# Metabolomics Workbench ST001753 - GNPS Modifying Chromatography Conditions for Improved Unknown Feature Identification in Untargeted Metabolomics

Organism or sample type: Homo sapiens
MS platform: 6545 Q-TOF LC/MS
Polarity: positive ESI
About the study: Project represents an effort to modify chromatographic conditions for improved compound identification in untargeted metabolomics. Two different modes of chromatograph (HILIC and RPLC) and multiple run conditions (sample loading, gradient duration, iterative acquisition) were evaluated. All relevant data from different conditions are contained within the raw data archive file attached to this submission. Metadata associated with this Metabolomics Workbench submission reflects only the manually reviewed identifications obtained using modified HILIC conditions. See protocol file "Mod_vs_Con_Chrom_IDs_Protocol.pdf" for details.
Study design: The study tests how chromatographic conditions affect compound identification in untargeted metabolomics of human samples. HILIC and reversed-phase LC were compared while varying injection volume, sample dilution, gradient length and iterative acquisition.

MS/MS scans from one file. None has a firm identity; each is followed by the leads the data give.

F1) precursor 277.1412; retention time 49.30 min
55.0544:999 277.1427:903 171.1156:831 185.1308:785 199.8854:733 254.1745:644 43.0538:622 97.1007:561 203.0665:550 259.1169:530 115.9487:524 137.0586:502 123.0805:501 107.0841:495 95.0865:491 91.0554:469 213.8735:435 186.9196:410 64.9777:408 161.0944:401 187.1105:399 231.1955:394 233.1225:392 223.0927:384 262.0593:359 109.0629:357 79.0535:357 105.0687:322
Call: Tentative composition C16H21O4+. The call may need more than this one scan.

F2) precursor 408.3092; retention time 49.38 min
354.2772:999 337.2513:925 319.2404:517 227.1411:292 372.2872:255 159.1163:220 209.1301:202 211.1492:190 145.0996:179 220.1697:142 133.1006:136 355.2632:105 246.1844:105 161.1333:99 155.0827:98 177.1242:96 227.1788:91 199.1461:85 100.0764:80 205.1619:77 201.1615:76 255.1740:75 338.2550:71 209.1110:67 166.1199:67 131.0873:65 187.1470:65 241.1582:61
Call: Likely formula C24H41NO4 ([M+H]+, ion C24H42NO4+). Class: Steroids and steroid derivatives.
Peaks: m/z 100.0764 C5H10NO+ | m/z 133.1006 C10H13+ | m/z 145.0996 C11H13+ | m/z 159.1163 C12H15+ | m/z 161.1333 C12H17+ | m/z 187.1470 C14H19+ | m/z 199.1461 C15H19+ | m/z 211.1492 C16H19+ | m/z 220.1697 C14H22NO+ | m/z 246.1844 C16H24NO+ | m/z 319.2404 C24H31+ (H11NO4 lost) | m/z 337.2513 C24H33O+ (H9NO3 lost) | m/z 354.2772 C24H36NO+ (3 H2O lost) | m/z 355.2632 C24H35O2+ (2 H2O + NH3 lost) | m/z 372.2872 C24H38NO2+ (2 H2O lost)
Structure candidates for C24H41NO4 [M+H]+, most likely first: CC(CCC(N)=O)C1CCC2C3C(O)CC4CC(O)CCC4(C)C3CC(O)C12C (0.45) | CC(CCC(=O)O)C1CCC2C3C(O)CC4CC(N)CCC4(C)C3CC(O)C12C (0.05) | other (0.50)

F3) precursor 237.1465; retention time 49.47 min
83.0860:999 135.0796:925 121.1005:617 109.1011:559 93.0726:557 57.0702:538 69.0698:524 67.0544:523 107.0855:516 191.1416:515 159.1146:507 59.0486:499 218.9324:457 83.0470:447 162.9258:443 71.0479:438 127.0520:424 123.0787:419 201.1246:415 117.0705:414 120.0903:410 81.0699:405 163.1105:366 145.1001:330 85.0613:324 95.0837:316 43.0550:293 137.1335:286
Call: Tentative composition C14H21O3+. The call may need more than this one scan.
Peaks: m/z 43.0550 C3H7+ | m/z 57.0702 C4H9+ | m/z 59.0486 C3H7O+ | m/z 67.0544 C5H7+ | m/z 69.0698 C5H9+ | m/z 71.0479 C4H7O+ | m/z 81.0699 C6H9+ | m/z 83.0860 C6H11+ | m/z 107.0855 C8H11+ | m/z 109.1011 C8H13+ | m/z 117.0705 C9H9+ | m/z 121.1005 C9H13+ | m/z 135.0796 C9H11O+ | m/z 145.1001 C11H13+ (C3H8O3 lost) | m/z 163.1105 C11H15O+ (C3H6O2 lost) | m/z 191.1416 C13H19O+ (CH2O2 lost)

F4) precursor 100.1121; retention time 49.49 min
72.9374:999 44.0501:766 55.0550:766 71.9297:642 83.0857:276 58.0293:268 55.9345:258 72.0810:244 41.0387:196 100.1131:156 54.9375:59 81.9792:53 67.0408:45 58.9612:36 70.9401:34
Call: Likely formula C6H13N ([M+H]+, ion C6H14N+).
Peaks: m/z 41.0387 C3H5+ (C3H9N lost) | m/z 44.0501 C2H6N+ (C4H8 lost) | m/z 55.0550 C4H7+ (C2H7N lost) | m/z 72.0810 C4H10N+ (C2H4 lost) | m/z 83.0857 C6H11+ (NH3 lost) | m/z 100.1131 C6H14N+ (precursor)
Structure candidates for C6H13N [M+H]+, most likely first: CC1CCCCN1 (0.23) | 4-Methylpiperidine, CC1CCNCC1 (0.06) | Hexamethyleneimine, C1CCCNCC1 (0.05) | Cyclohexylamine, NC1CCCCC1 (0.05) | other (0.61)

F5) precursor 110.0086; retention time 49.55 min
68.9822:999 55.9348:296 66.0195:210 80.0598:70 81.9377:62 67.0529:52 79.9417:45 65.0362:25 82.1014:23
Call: Reads as inorganic or metal-containing ion.

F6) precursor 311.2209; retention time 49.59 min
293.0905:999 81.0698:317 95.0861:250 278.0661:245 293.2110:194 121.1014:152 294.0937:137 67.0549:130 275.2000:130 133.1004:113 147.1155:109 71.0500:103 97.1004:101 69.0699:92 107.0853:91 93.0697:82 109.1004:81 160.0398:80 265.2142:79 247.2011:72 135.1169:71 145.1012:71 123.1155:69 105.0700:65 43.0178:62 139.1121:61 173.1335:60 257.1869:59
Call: Tentative composition C18H31O4+.
Peaks: m/z 43.0178 C2H3O+ | m/z 67.0549 C5H7+ | m/z 69.0699 C5H9+ | m/z 71.0500 C4H7O+ | m/z 81.0698 C6H9+ | m/z 93.0697 C7H9+ | m/z 95.0861 C7H11+ | m/z 97.1004 C7H13+ | m/z 105.0700 C8H9+ | m/z 107.0853 C8H11+ | m/z 109.1004 C8H13+ | m/z 121.1014 C9H13+ | m/z 123.1155 C9H15+ | m/z 133.1004 C10H13+ | m/z 135.1169 C10H15+ | m/z 139.1121 C9H15O+ | m/z 145.1012 C11H13+ | m/z 147.1155 C11H15+ | m/z 265.2142 C17H29O2+ (CH2O2 lost) | m/z 275.2000 C18H27O2+ (2 H2O lost) | m/z 293.2110 C18H29O3+ (H2O lost)

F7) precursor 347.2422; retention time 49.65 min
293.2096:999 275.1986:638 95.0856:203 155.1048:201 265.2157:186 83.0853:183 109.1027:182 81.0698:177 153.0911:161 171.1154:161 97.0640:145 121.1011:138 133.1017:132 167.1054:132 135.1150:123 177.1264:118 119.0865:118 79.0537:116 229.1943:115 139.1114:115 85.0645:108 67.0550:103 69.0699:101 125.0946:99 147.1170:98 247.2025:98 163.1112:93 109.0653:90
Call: Likely formula C18H34O6 ([M+H]+, ion C18H35O6+). Class: Fatty Acyls.
Peaks: m/z 67.0550 C5H7+ | m/z 69.0699 C5H9+ | m/z 79.0537 C6H7+ | m/z 81.0698 C6H9+ | m/z 83.0853 C6H11+ | m/z 85.0645 C5H9O+ | m/z 95.0856 C7H11+ | m/z 97.0640 C6H9O+ | m/z 109.0653 C7H9O+ | m/z 119.0865 C9H11+ | m/z 121.1011 C9H13+ | m/z 125.0946 C8H13O+ | m/z 133.1017 C10H13+ | m/z 139.1114 C9H15O+ | m/z 147.1170 C11H15+ | m/z 153.0911 C9H13O2+ | m/z 163.1112 C11H15O+ | m/z 167.1054 C10H15O2+ | m/z 171.1154 C13H15+ | m/z 177.1264 C12H17O+ | m/z 229.1943 C17H25+ | m/z 265.2157 C17H29O2+ (CH6O4 lost) | m/z 275.1986 C18H27O2+ (H8O4 lost) | m/z 293.2096 C18H29O3+ (3 H2O lost)
Structure candidates for C18H34O6 [M+H]+, most likely first: Phloionic acid, O=C(O)CCCCCCCC(O)C(O)CCCCCCCC(=O)O (0.30) | other (0.70)

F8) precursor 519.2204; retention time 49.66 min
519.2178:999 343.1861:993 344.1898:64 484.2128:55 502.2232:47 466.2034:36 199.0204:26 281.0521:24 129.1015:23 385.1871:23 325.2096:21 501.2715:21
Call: Tentative composition C25H36NaO10+. This scan alone may not settle the call.
Peaks: m/z 343.1861 C19H28NaO4+ | m/z 519.2178 C25H36NaO10+ (precursor)

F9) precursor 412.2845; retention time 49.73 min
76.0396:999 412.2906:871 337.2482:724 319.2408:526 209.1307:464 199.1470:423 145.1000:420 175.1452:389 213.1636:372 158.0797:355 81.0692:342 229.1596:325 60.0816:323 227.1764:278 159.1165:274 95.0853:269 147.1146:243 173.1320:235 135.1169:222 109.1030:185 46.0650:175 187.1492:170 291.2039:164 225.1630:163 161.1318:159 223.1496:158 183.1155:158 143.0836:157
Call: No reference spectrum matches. No formula scored well. By mass alone: 173.1320 C13H17+, 161.1318 C12H17+, 159.1165 C12H15+, 135.1169 C10H15+, 95.0853 C7H11+, 76.0396 C2H6NO2+, 60.0816 C3H10N+, 46.0650 C2H8N+.

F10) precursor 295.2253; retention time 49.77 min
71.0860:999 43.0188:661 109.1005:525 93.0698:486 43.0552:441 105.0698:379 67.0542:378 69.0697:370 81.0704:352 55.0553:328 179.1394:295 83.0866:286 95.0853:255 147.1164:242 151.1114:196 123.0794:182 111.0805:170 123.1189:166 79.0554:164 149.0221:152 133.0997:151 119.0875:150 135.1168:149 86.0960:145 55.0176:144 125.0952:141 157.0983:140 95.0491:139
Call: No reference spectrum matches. No formula scored well. By mass alone: 147.1164 C11H15+, 135.1168 C10H15+, 109.1005 C8H13+, 105.0698 C8H9+, 95.0853 C7H11+, 93.0698 C7H9+, 86.0960 C5H12N+, 83.0866 C6H11+, 81.0704 C6H9+, 71.0860 C5H11+, 69.0697 C5H9+, 67.0542 C5H7+, 55.0553 C4H7+, 55.0176 C3H3O+, 43.0552 C3H7+, 43.0188 C2H3O+.

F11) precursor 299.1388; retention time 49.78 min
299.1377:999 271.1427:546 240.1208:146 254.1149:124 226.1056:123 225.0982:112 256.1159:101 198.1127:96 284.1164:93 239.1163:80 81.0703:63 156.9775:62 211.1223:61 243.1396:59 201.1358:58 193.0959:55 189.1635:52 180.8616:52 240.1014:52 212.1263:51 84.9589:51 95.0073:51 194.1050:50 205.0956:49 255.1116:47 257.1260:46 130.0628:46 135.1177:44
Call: Likely formula C17H18N2O3 ([M+H]+, ion C17H19N2O3+).
Peaks: m/z 81.0703 C6H9+ | m/z 135.1177 C10H15+ | m/z 193.0959 C10H13N2O2+ | m/z 205.0956 C11H13N2O2+ (C6H6O lost) | m/z 211.1223 C14H15N2+ (C3H4O3 lost) | m/z 239.1163 C15H15N2O+ (C2H4O2 lost) | m/z 240.1014 C15H14NO2+ (C2H5NO lost) | m/z 255.1116 C15H15N2O2+ (C2H4O lost) | m/z 257.1260 C15H17N2O2+ (C2H2O lost) | m/z 271.1427 C16H19N2O2+ (CO lost) | m/z 284.1164 C16H16N2O3+• | m/z 299.1377 C17H19N2O3+ (precursor)

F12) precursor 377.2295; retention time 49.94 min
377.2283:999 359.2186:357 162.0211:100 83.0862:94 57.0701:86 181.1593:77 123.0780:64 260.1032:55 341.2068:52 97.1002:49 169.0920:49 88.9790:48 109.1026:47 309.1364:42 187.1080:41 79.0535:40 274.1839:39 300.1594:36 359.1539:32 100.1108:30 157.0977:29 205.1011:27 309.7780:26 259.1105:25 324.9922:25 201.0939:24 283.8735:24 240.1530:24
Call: Tentative composition C20H34NaO5+.
Peaks: m/z 57.0701 C4H9+ | m/z 79.0535 C6H7+ | m/z 83.0862 C6H11+ | m/z 97.1002 C7H13+ | m/z 123.0780 C6H12NaO+ | m/z 181.1593 C12H21O+ | m/z 187.1080 C11H16NaO+ | m/z 359.2186 C20H32NaO4+ (H2O lost) | m/z 377.2283 C20H34NaO5+ (precursor)
Structure candidates for C20H34O5 [M+Na]+, most likely first: dinoprost, CCCCCC(O)C=CC1C(O)CC(O)C1CC=CCCCC(=O)O (0.07) | PGD1, CCCCCC(O)C=CC1C(=O)CC(O)C1CCCCCCC(=O)O (0.03) | other (0.90)

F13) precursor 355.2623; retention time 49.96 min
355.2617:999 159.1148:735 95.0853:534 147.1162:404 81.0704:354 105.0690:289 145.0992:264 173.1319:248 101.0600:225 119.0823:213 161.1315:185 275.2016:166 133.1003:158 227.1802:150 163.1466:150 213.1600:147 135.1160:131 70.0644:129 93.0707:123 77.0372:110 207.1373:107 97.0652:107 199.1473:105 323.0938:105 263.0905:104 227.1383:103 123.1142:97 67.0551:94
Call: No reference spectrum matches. No formula scored well. By mass alone: 173.1319 C13H17+, 147.1162 C11H15+, 97.0652 C6H9O+, 95.0853 C7H11+, 93.0707 C7H9+, 81.0704 C6H9+, 70.0644 C4H8N+, 67.0551 C5H7+.

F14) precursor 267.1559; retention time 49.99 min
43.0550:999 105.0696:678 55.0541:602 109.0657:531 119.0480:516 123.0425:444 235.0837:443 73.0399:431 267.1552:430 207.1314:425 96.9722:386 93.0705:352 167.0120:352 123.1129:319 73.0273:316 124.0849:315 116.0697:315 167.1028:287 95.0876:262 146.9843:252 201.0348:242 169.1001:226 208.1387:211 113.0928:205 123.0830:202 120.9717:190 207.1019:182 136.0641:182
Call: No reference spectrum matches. No formula scored well. By mass alone: 116.0697 C5H10NO2+, 73.0399 C2H5N2O+, 73.0273 C3H5O2+, 55.0541 C4H7+, 43.0550 C3H7+.

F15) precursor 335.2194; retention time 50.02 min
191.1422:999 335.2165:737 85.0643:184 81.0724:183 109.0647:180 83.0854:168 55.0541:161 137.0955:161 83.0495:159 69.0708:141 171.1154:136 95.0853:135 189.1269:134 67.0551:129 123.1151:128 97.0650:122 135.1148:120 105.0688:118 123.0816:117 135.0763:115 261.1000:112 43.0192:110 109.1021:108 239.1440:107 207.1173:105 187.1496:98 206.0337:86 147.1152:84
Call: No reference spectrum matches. Ranked ion formulas (unconfirmed): C20H31O4+ (score 0.67, explains 74%); C15H31N2O6+ (score 0.09, explains 78%); C18H32NaO4+ (score 0.09, explains 78%). If right, neutral C20H30O4, [M+H]+. Assuming C20H31O4+: fragments: 239.1440 C17H19O+, 191.1422 C13H19O+, 189.1269 C13H17O+, 171.1154 C13H15+, 137.0955 C9H13O+, 109.1021 C8H13+, 109.0647 C7H9O+, 105.0688 C8H9+, 97.0650 C6H9O+, 95.0853 C7H11+, 85.0643 C5H9O+, 83.0854 C6H11+, 83.0495 C5H7O+, 69.0708 C5H9+, 67.0551 C5H7+, 55.0541 C4H7+.

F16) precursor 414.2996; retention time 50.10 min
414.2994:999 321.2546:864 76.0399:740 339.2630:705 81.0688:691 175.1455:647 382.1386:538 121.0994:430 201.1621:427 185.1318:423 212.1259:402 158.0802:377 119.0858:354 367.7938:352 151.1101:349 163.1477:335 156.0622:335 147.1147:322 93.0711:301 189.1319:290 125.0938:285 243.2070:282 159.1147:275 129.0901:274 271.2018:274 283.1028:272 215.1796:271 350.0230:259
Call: Ion formula C26H40NO3+; adduct and structure open.

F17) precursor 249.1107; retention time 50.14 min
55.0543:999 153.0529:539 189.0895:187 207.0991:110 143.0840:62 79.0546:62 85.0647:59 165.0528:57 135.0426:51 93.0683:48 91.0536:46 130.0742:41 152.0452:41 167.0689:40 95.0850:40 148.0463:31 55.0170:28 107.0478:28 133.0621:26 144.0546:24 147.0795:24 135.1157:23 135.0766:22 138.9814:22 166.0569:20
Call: Tentative composition C14H17O4+.
Peaks: m/z 55.0543 C4H7+ | m/z 79.0546 C6H7+ | m/z 85.0647 C5H9O+ | m/z 91.0536 C7H7+ | m/z 135.0426 C8H7O2+ | m/z 143.0840 C11H11+ | m/z 189.0895 C12H13O2+ (C2H4O2 lost)

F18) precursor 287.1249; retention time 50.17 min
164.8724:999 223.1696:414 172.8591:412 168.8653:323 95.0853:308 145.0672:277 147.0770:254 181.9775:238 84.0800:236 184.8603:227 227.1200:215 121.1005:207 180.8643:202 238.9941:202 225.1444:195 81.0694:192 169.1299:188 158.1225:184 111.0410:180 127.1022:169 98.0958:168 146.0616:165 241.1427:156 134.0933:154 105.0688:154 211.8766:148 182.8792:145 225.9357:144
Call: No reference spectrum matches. No formula scored well. By mass alone: 121.1005 C9H13+, 98.0958 C6H12N+, 95.0853 C7H11+, 84.0800 C5H10N+, 81.0694 C6H9+.

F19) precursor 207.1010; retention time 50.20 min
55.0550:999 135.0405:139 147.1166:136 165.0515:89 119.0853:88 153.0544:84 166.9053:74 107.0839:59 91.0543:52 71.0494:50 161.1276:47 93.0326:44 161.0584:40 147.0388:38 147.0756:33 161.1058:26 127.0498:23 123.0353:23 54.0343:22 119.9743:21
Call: Likely formula C12H14O3 ([M+H]+, ion C12H15O3+).
Peaks: m/z 55.0550 C4H7+ | m/z 71.0494 C4H7O+ | m/z 91.0543 C7H7+ | m/z 93.0326 C6H5O+ | m/z 119.0853 C9H11+ (C3H4O3 lost) | m/z 153.0544 C8H9O3+ (C4H6 lost) | m/z 161.0584 C10H9O2+ (C2H6O lost)
